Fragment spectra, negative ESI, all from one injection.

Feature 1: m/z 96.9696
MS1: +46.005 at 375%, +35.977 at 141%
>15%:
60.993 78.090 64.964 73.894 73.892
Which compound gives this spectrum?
Tentative composition CH2ClO3-. A better scan would help confirm this. Elutes at 22.2 min. Energy setting: 35.
Peak formulas, by exact mass: 60.993 CHO3- (HCl lost)
Structure candidates, most likely first: Carbonic acid, O=C(O)O as [M+Cl]- (0.20); chloromethanetriol, OC(O)(O)Cl as [M-H]- (0.09); none of these (0.71)

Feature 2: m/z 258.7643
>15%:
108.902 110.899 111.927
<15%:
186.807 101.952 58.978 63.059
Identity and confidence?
Likely inorganic or metal-containing ion. A better scan would help confirm this. Elutes at 22.2 min. Energy setting: 35.

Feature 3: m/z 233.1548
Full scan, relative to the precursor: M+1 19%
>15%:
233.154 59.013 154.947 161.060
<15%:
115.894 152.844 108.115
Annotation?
Likely formula C15H22O2 ([M-H]-, ion C15H21O2-). Elutes at 22.2 min. Energy setting: 35.
Peak formulas, by exact mass: 59.013 C2H3O2-; 161.060 C10H9O2- (C5H12 lost); 233.154 C15H21O2- (precursor)

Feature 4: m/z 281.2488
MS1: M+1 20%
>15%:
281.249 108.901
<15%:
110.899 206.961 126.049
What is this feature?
Tentative composition C18H33O2-. Elutes at 22.2 min. Energy setting: 35.

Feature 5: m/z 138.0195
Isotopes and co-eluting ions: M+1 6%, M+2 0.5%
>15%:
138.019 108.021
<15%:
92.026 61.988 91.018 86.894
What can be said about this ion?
Likely formula C6H5NO3 ([M-H]-, ion C6H4NO3-). Elutes at 22.3 min. Energy setting: 35.

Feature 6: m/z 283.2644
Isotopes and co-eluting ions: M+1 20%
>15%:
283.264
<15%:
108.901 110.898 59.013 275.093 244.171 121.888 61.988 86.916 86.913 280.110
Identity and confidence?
Tentative composition C18H35O2-. Elutes at 22.3 min. Energy setting: 35.

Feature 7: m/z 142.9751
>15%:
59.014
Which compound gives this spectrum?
Tentative composition C2H4ClO5-. Another ion of the same compound would help confirm this. The spectrum may be mixed. Elutes at 22.3 min. Energy setting: 35.

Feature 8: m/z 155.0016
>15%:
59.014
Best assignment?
Tentative composition C3H7O5S-. The call may need more than this one scan. Elutes at 22.3 min. Energy setting: 35.
Peak formulas, by exact mass: 59.014 C2H3O2- (CH4O3S lost)
Structure candidates for C3H8O5S [M-H]-, most likely first: LLQ, O=S(=O)(O)CC(O)CO (0.45); 2,2-dihydroxypropane-1-sulfonic acid, CC(O)(O)CS(=O)(=O)O (0.03); none of these (0.52)

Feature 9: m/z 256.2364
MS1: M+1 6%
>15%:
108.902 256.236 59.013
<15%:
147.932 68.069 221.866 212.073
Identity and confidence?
Ion formula C16H31O2-; adduct and structure open. The selected precursor is its M+1 isotope peak. Elutes at 22.3 min. Energy setting: 35.

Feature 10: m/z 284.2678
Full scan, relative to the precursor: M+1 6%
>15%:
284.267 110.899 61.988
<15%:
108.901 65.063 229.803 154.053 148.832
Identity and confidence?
Tentative composition C18H35O2-. The selected precursor is its M+1 isotope peak. Elutes at 22.3 min. Energy setting: 35.

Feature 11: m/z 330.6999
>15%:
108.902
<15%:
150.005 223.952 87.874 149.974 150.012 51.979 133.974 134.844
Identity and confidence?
Likely inorganic or metal-containing ion. Elutes at 22.3 min. Energy setting: 35.

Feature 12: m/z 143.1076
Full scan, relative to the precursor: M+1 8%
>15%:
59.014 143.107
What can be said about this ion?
Likely formula C8H16O2 ([M-H]-, ion C8H15O2-). Elutes at 22.3 min. Energy setting: 35.
Peak formulas, by exact mass: 59.014 C2H3O2- (C6H12 lost); 143.107 C8H15O2- (precursor)
Structure candidates for C8H16O2 [M-H]-, most likely first: Hexyl acetate, CCCCCCOC(C)=O (0.25); none of these (0.75)

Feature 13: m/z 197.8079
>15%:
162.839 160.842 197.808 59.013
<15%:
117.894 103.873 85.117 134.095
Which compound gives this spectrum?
Likely inorganic or metal-containing ion. Elutes at 22.3 min. Energy setting: 35.

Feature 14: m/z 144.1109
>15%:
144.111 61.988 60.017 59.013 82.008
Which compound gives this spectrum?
Tentative composition C8H15O2-. The selected precursor is its M+1 isotope peak. Elutes at 22.3 min. Energy setting: 35.

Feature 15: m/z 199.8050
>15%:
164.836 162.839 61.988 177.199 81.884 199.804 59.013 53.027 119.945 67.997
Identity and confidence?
Likely inorganic or metal-containing ion. Elutes at 22.3 min. Energy setting: 35.

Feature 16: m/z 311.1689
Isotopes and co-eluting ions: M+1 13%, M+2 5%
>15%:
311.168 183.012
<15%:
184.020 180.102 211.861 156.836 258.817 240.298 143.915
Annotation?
Tentative composition C17H27O3S-. Elutes at 22.3 min. Energy setting: 35.
Peak formulas, by exact mass: 183.012 C8H7O3S-; 184.020 C8H8O3S-•; 311.168 C17H27O3S- (precursor)
Structure candidates for C17H28O3S [M-H]-, most likely first: 4-undecylbenzenesulfonic acid, CCCCCCCCCCCc1ccc(S(=O)(=O)O)cc1 (0.16); 4-undecan-3-ylbenzenesulfonic acid, CCCCCCCCC(CC)c1ccc(S(=O)(=O)O)cc1 (0.06); C11-LAS, CCCCCCC(CCCC)c1ccc(S(=O)(=O)O)cc1 (0.03); none of these (0.75)

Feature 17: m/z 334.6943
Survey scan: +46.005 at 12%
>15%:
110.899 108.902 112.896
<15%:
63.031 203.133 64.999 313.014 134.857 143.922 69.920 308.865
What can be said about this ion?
Likely inorganic or metal-containing ion. Elutes at 22.3 min. Energy setting: 35.

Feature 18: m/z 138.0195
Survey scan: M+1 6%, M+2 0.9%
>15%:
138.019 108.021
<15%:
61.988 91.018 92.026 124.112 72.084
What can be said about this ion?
Ion formula C6H4NO3-; adduct and structure open. Elutes at 22.3 min. Energy setting: 35.

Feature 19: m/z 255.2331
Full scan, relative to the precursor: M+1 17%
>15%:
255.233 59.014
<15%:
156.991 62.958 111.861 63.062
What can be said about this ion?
Likely formula C16H32O2 ([M-H]-, ion C16H31O2-). Elutes at 22.3 min. Energy setting: 35.
Peak formulas, by exact mass: 59.014 C2H3O2-; 255.233 C16H31O2- (precursor)
Structure candidates for C16H32O2 [M-H]-, most likely first: tetradecan-2-yl acetate, CCCCCCCCCCCCC(C)OC(C)=O (0.09); tetradecan-6-yl acetate, CCCCCCCCC(CCCCC)OC(C)=O (0.07); tetradecan-7-yl acetate, CCCCCCCC(CCCCCC)OC(C)=O (0.06); none of these (0.78)

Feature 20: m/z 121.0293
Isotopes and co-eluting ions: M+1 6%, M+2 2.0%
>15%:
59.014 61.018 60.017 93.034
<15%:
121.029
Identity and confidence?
Likely formula C7H6O2 ([M-H]-, ion C7H5O2-). Elutes at 22.3 min. Energy setting: 35.

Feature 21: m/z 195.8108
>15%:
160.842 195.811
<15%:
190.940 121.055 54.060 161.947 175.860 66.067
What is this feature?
Likely inorganic or metal-containing ion. Elutes at 22.3 min. Energy setting: 35.

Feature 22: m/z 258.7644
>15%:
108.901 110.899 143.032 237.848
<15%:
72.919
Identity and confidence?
Likely inorganic or metal-containing ion. Elutes at 22.3 min. Energy setting: 35.

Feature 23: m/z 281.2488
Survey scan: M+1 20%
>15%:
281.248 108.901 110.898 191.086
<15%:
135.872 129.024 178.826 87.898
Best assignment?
Ion formula C18H33O2-; adduct and structure open. Much of the strong signal is not assigned to this ion. Elutes at 22.3 min. Energy setting: 35.

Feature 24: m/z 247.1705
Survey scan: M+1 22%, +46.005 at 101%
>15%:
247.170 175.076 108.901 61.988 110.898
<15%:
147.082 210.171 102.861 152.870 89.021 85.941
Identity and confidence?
Tentative composition C16H23O2-. Elutes at 22.3 min. Energy setting: 35.

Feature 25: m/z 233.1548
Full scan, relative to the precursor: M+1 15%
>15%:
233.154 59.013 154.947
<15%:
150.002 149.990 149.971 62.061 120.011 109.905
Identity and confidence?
Ion formula C15H21O2-; adduct and structure open. A better scan would help confirm this. Elutes at 22.3 min. Energy setting: 35.

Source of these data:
Source: Vibrio cholerae
Acquired on: Thermo Fusion Orbitrap
This injection: strain: N16961 background; material: bacterial cells; method: hilic neg
Project: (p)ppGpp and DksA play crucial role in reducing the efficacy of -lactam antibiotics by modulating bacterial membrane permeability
